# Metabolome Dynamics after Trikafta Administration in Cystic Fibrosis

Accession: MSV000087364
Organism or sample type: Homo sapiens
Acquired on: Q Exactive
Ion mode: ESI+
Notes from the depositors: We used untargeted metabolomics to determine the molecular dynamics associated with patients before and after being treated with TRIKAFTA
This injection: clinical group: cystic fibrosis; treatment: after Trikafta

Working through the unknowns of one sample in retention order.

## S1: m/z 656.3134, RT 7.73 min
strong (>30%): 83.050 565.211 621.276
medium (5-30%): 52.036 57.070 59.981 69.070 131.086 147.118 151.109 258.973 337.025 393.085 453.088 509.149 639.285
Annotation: Precursor loses H2O + NH3 to 621.276. Fragments with one fitting formula: 131.086 C10H11+, 83.050 C5H7O+, 69.070 C5H9+, 57.070 C4H9+.

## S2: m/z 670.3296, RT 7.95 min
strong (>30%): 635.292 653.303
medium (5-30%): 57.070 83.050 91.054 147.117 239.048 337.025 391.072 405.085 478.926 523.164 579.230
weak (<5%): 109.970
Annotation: Precursor loses NH3 to 653.303, H2O + NH3 to 635.292. Fragments with one fitting formula: 147.117 C11H15+, 91.054 C7H7+, 83.050 C5H7O+, 57.070 C4H9+.

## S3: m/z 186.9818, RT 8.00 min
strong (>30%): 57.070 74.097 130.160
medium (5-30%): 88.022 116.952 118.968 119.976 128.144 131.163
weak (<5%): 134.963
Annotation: No confident match or formula.

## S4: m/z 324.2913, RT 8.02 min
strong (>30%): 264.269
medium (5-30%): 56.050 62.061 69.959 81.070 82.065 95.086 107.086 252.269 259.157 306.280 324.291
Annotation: A weak lead: Cer 20:1;O2, C20H39NO3, [M+H-H2O]+.
Assigned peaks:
56.050 = C3H6N+
62.061 = C2H8NO+
81.070 = C6H9+
82.065 = C5H8N+
95.086 = C7H11+
107.086 = C8H11+
252.269 = C17H34N+
264.269 = C18H34N+
306.280 = C20H36NO+
324.291 = precursor

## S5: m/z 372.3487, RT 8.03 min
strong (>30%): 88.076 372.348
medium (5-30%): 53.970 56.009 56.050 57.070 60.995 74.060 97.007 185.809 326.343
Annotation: Tentative composition C22H46NO3+.
Assigned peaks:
56.050 = C3H6N+
57.070 = C4H9+
74.060 = C3H8NO+
88.076 = C4H10NO+
326.343 = C21H44NO+
372.348 = precursor
Chance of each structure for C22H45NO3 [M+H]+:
2-[2-hydroxyethyl(octadecyl)amino]acetic acid, CCCCCCCCCCCCCCCCCCN(CCO)CC(=O)O, p=0.38
none of these, p=0.62

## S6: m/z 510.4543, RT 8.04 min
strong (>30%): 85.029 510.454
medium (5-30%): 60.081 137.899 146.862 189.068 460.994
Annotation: Tentative composition C31H60NO4+. A better scan would help confirm this.
Assigned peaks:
60.081 = C3H10N+
85.029 = C4H5O2+
510.454 = precursor

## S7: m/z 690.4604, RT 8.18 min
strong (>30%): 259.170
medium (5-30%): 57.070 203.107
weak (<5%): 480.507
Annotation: Fragments with one fitting formula: 57.070 C4H9+. Candidate ion formulas, none certain: C36H68NO9S+ 0.11; C39H64NO9+ 0.08.

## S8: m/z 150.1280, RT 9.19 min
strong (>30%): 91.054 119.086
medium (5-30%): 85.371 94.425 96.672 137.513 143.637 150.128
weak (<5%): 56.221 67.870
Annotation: The ion is C10H16N+. Class: Benzene and substituted derivatives.
Assigned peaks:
91.054 = C7H7+
119.086 = C9H11+
150.128 = precursor
